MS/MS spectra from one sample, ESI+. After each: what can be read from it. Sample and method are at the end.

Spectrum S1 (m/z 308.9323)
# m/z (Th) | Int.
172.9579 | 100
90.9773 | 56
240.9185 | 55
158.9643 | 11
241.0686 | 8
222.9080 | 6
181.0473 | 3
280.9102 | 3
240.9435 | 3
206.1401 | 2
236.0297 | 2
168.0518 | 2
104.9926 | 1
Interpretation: Likely inorganic or metal-containing ion. (p = 0.80). tR 0.6 min.

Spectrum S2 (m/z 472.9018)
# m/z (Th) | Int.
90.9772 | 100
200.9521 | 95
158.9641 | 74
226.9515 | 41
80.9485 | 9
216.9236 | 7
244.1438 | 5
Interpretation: Likely inorganic or metal-containing ion. (p = 0.80). tR 0.6 min.

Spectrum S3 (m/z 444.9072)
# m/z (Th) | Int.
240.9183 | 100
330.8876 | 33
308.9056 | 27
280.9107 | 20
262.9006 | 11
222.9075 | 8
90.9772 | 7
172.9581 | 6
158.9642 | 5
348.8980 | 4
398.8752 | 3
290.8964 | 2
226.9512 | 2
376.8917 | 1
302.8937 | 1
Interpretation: Likely inorganic or metal-containing ion. (p = 0.65). tR 0.6 min.

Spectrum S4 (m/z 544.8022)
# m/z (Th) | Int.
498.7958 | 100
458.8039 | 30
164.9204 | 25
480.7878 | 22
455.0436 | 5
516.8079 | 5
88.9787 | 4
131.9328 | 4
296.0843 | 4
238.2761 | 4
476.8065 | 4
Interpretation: Likely inorganic or metal-containing ion. (p = 0.65). tR 0.7 min.

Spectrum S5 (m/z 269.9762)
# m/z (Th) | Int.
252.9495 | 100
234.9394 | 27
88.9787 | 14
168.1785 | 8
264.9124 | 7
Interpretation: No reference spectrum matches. No confident formula. Losses from the precursor: NH3 to 252.9495, H2O + NH3 to 234.9394. tR 0.9 min.

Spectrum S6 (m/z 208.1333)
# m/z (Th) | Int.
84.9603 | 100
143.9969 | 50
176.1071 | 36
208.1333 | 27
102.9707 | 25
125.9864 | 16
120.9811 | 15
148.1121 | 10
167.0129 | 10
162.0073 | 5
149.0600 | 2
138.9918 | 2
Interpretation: Tentative composition C12H18NO2+. This spectrum alone may not be enough to confirm it. Some main peaks are unassigned, so the spectrum may be mixed. tR 3.3 min.

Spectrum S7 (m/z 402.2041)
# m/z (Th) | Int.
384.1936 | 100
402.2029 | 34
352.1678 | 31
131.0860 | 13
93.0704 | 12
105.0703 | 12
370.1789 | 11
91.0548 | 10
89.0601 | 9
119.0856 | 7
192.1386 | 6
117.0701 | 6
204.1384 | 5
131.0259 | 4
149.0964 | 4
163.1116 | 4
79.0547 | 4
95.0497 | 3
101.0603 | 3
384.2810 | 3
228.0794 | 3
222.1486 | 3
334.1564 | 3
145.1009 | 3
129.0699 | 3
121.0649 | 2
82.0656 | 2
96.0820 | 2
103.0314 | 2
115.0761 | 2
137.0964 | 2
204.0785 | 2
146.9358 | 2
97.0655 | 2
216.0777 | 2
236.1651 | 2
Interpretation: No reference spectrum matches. Ranked ion formulas (unconfirmed): C19H33NO6P+ (score 0.72, explains 97%); C24H29NNaO3+ (score 0.09, explains 94%). If right, neutral C19H32NO6P, [M+H]+. Under C19H33NO6P+: fragment formulas: 384.1936 C19H31NO5P+, 370.1789 C18H29NO5P+, 352.1678 C18H27NO4P+, 204.1384 C13H18NO+, 192.1386 C12H18NO+, 131.0860 C10H11+, 119.0856 C9H11+, 117.0701 C9H9+, 105.0703 C8H9+, 93.0704 C7H9+, 91.0548 C7H7+, 89.0601 C4H9O2+. Losses from the precursor: H2O to 384.1936, CH4O to 370.1789. tR 4.2 min.

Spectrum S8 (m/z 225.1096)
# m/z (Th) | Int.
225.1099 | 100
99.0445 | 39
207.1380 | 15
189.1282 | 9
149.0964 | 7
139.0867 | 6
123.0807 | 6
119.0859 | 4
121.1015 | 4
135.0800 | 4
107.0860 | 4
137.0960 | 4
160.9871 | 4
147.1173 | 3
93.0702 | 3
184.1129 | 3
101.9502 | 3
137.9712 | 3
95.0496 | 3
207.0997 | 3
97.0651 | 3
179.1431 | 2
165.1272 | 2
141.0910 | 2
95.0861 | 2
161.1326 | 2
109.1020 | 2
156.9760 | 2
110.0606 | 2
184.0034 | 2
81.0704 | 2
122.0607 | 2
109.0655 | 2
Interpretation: Tentative composition C10H18NaO4+. This spectrum alone may not be enough to confirm it. (p = 0.67). tR 4.3 min.
Annotated peaks: 81.0704: C6H9+ | 93.0702: C7H9+ | 95.0496: C6H7O+ | 95.0861: C7H11+ | 97.0651: C6H9O+ | 99.0445: C5H7O2+ | 107.0860: C8H11+ | 109.0655: C7H9O+ | 109.1020: C8H13+ | 119.0859: C9H11+ | 121.1015: C9H13+ | 123.0807: C8H11O+ | 135.0800: C9H11O+ | 137.0960: C9H13O+ | 141.0910: C8H13O2+ | 149.0964: C10H13O+ | 207.0997: C10H16NaO3+ | 225.1099: C10H18NaO4+ precursor

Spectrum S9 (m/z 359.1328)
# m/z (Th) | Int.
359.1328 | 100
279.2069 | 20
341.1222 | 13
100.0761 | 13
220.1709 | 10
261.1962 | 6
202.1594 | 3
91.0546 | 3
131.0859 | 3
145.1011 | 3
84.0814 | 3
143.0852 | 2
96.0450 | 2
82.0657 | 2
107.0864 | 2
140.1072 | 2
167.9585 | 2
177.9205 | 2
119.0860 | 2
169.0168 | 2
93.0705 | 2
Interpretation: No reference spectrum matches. No confident formula. Losses from the precursor: H2O to 341.1222. Low-mass fragments fit 145.1011 C11H13+, 140.1072 C8H14NO+, 131.0859 C10H11+, 119.0860 C9H11+, 100.0761 C5H10NO+, 96.0450 C5H6NO+, 93.0705 C7H9+, 91.0546 C7H7+, 84.0814 C5H10N+, 82.0657 C5H8N+. tR 4.4 min.

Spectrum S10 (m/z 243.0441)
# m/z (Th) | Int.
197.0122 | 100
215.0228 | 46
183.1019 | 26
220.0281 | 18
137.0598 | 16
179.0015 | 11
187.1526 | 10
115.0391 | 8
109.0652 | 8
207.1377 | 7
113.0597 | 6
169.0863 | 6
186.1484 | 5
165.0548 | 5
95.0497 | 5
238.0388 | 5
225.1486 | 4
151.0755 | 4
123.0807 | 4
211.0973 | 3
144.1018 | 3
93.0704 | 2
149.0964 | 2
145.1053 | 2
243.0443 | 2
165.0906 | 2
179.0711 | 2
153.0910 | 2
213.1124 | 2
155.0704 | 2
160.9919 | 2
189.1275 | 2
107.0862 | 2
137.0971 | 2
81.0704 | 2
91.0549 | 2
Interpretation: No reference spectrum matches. No confident formula. Low-mass fragments fit 115.0391 C5H7O3+, 113.0597 C6H9O2+, 109.0652 C7H9O+. tR 5.1 min.

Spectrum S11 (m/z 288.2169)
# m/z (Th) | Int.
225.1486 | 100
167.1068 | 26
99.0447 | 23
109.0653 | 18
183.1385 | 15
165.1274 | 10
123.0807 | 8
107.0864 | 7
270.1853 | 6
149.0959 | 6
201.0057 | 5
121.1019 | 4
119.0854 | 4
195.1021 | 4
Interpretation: Ion C15H30NO4+, likely [M+NH4]+ of C15H26O4; structure open. (p = 0.78). tR 5.1 min.
Annotated peaks: 99.0447: C5H7O2+ | 107.0864: C8H11+ | 109.0653: C7H9O+ | 121.1019: C9H13+ | 123.0807: C8H11O+ | 149.0959: C10H13O+ | 183.1385: C11H19O2+ | 225.1486: C13H21O3+

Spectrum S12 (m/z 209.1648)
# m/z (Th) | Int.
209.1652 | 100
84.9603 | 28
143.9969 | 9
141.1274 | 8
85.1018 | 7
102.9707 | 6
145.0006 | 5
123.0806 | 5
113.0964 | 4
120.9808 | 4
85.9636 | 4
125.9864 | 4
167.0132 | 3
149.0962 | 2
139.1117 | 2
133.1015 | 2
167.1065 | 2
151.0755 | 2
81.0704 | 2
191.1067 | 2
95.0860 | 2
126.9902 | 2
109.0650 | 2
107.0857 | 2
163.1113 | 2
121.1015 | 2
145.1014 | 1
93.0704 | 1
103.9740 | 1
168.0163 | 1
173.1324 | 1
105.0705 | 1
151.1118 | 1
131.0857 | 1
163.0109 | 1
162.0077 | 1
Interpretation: Tentative composition C12H21N2O+. tR 5.7 min.

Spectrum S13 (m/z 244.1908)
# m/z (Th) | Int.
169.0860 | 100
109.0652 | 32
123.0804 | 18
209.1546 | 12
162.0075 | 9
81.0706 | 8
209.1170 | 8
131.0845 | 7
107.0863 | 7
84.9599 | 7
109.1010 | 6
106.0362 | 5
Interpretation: Tentative composition C13H26NO3+. Some main peaks are unassigned, so the spectrum may be mixed. tR 6.0 min.

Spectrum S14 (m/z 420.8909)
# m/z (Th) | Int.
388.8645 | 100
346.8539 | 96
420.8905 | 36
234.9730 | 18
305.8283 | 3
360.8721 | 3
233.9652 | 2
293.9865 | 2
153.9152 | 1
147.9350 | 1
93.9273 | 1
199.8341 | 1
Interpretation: Likely inorganic or metal-containing ion. (p = 0.65). tR 6.5 min.

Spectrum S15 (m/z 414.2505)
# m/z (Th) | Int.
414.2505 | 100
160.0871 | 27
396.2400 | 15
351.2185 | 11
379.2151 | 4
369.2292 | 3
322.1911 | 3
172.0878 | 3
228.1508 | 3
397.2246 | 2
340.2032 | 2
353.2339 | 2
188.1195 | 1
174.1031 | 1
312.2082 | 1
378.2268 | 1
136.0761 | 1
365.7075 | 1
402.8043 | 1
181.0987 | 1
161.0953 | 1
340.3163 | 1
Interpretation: Tentative composition C22H32N5O3+. (p = 0.65). tR 6.5 min.
Annotated peaks: 160.0871: C9H10N3+ | 172.0878: C10H10N3+ | 174.1031: C10H12N3+ | 188.1195: C11H14N3+ | 228.1508: C14H18N3+ | 312.2082: C19H26N3O+ | 322.1911: C20H24N3O+ | 340.2032: C20H26N3O2+ | 351.2185: C21H27N4O+ | 353.2339: C21H29N4O+ | 369.2292: C21H29N4O2+ | 396.2400: C22H30N5O2+ | 397.2246: C22H29N4O3+ | 414.2505: C22H32N5O3+ precursor

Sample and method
Source given for the study: environmental samples
MS platform: Q Exactive
This injection: setting: surface seawater, pier; material: seawater dissolved organic matter; method: acidic mobile phase
Study: 2D-DOM I
